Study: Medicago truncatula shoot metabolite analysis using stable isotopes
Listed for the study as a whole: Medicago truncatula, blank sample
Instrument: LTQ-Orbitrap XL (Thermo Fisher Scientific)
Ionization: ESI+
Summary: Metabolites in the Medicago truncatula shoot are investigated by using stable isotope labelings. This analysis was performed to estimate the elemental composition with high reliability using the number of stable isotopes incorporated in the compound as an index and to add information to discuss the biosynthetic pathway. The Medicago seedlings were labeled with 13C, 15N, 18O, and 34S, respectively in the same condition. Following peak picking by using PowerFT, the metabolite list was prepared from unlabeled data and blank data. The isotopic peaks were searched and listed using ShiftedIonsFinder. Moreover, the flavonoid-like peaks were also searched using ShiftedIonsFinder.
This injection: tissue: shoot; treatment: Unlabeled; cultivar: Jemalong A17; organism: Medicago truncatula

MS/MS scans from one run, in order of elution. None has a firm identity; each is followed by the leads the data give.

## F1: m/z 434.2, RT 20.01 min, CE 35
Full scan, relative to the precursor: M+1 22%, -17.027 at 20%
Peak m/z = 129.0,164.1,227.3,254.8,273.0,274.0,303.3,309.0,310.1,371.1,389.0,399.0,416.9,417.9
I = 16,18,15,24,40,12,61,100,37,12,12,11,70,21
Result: Tentative composition C19H32NO10+. The call may need more than this one scan.

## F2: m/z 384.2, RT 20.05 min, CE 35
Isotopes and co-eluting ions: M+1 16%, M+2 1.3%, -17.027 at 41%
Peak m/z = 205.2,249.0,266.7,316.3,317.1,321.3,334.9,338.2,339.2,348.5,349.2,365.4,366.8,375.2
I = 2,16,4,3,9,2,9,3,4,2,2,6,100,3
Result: Tentative composition C15H30NO10+. The call may need more than this one scan.

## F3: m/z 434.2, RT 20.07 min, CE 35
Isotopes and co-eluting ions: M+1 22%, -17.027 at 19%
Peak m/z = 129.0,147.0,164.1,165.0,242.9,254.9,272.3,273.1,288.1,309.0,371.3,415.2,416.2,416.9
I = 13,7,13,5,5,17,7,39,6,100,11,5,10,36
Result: Tentative composition C19H32NO10+. The call may need more than this one scan.

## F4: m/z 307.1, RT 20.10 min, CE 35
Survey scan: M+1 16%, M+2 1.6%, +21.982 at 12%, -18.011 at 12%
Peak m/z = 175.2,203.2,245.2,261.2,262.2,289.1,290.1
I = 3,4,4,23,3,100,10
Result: Tentative composition C17H16NaO4+. The call may need more than this one scan.

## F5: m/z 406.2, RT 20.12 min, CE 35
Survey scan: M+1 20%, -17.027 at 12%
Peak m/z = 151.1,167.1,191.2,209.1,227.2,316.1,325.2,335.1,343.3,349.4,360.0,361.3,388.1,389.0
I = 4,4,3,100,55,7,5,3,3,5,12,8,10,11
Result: Tentative composition C19H36NO8+. The call may need more than this one scan. Estimated probability 0.83.

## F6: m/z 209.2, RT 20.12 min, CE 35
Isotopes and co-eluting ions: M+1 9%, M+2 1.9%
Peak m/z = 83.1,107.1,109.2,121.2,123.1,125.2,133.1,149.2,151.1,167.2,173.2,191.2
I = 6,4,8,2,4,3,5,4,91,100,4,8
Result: Tentative composition C13H21O2+. The call may need more than this one scan.

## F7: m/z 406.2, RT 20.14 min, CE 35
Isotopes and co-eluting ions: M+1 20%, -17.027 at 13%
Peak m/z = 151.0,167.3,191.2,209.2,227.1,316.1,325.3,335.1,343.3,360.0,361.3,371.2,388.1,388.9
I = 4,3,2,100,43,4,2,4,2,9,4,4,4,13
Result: Tentative composition C19H36NO8+. The call may need more than this one scan.

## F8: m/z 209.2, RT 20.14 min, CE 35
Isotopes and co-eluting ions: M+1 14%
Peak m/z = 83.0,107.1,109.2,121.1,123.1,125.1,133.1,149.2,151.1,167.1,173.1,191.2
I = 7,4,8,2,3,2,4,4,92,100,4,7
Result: Tentative composition C13H21O2+. The call may need more than this one scan.

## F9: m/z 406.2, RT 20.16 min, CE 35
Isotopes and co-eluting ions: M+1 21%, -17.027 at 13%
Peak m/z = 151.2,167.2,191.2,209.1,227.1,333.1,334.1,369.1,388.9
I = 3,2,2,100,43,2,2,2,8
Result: Tentative composition C19H36NO8+. The call may need more than this one scan. Estimated probability 0.83.

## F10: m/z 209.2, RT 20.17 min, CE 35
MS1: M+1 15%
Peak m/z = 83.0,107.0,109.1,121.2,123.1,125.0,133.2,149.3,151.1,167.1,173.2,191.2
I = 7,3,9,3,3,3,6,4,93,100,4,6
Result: Tentative composition C13H21O2+. The call may need more than this one scan.

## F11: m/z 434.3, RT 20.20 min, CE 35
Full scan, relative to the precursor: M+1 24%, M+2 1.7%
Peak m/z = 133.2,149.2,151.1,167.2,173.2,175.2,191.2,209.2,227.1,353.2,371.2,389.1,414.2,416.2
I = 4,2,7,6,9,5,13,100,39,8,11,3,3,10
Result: Tentative composition C21H40NO8+. The call may need more than this one scan. Estimated probability 0.81.

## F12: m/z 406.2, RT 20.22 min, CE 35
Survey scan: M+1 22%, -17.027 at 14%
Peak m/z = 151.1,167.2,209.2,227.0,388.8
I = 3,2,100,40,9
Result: Tentative composition C19H36NO8+. The call may need more than this one scan. Estimated probability 0.83.

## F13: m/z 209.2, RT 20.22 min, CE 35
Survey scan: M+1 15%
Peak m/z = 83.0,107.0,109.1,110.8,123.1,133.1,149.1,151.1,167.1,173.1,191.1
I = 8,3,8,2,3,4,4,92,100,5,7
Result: Tentative composition C13H21O2+. The call may need more than this one scan.

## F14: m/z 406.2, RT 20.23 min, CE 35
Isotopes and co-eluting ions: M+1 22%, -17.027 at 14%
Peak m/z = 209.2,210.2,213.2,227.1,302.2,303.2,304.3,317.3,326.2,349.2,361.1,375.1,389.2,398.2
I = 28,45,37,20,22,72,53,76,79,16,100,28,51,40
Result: Tentative composition C19H36NO8+. The call may need more than this one scan.

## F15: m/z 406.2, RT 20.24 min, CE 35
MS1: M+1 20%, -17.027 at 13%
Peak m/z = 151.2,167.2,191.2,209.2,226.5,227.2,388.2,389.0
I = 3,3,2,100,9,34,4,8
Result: Tentative composition C19H36NO8+. The call may need more than this one scan.

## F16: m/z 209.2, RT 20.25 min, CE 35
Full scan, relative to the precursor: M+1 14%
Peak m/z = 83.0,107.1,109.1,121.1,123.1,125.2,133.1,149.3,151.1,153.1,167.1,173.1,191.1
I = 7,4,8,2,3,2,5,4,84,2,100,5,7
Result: Tentative composition C13H21O2+. The call may need more than this one scan.

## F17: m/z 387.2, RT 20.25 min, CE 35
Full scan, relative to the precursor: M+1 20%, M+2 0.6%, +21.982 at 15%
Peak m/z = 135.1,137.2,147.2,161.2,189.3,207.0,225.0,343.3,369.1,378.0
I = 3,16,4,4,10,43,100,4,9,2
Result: Tentative composition C19H31O8+. The call may need more than this one scan.

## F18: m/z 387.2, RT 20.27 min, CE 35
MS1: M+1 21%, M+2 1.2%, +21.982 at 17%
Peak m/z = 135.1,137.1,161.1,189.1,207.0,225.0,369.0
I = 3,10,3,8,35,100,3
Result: Tentative composition C19H31O8+. The call may need more than this one scan.

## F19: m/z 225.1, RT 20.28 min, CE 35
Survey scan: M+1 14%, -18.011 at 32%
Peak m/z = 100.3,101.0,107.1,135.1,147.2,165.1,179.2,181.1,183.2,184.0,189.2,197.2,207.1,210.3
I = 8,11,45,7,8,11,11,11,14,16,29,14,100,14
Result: Tentative composition C13H21O3+. The call may need more than this one scan.

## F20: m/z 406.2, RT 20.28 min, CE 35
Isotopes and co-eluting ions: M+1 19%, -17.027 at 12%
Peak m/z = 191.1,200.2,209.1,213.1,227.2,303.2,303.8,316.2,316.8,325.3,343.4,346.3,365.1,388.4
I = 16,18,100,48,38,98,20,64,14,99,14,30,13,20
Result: Tentative composition C19H36NO8+. The call may need more than this one scan.

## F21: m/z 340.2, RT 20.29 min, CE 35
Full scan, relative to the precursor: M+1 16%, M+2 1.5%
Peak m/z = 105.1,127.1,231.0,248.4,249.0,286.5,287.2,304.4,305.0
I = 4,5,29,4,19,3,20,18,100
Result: Tentative composition C13H26NO9+. The call may need more than this one scan.

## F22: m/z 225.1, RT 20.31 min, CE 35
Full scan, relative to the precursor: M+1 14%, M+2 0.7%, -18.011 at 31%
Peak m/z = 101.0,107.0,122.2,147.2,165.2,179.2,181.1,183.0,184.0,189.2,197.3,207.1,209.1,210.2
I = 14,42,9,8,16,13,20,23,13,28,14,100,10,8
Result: Tentative composition C13H21O3+. The call may need more than this one scan.

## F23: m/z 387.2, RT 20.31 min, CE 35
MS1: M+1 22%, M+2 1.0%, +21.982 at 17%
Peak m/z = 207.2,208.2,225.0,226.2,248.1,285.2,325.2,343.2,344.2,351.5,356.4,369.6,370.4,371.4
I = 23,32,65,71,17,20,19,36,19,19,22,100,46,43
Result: Tentative composition C19H31O8+. The call may need more than this one scan.

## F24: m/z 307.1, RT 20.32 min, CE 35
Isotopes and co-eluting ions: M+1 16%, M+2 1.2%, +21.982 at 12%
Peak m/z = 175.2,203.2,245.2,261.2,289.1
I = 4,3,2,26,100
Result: Tentative composition C17H16NaO4+. The call may need more than this one scan.

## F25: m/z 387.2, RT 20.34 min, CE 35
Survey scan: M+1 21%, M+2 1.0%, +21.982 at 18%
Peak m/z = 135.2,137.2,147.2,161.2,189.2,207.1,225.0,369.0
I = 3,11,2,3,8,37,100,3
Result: Tentative composition C19H31O8+. The call may need more than this one scan.

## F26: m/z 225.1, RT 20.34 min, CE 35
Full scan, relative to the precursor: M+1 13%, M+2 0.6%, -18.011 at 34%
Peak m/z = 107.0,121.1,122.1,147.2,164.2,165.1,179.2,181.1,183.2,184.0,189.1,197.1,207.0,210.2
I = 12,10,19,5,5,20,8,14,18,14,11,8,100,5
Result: Tentative composition C13H21O3+. The call may need more than this one scan.

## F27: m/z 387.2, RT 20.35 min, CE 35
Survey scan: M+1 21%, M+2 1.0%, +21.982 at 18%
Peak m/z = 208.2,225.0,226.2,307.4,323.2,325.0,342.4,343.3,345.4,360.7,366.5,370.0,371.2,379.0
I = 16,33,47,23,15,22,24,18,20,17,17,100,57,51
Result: Tentative composition C19H31O8+. The call may need more than this one scan.

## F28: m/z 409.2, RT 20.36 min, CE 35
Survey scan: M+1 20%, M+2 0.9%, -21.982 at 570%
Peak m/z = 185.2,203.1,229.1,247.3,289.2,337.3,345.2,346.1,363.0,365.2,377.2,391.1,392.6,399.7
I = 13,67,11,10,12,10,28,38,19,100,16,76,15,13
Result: Tentative composition C21H29O8+. The call may need more than this one scan.

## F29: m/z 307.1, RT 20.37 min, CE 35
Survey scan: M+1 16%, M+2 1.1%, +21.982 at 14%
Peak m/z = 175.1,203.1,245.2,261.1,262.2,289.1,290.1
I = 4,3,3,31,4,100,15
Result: Tentative composition C17H16NaO4+. The call may need more than this one scan.
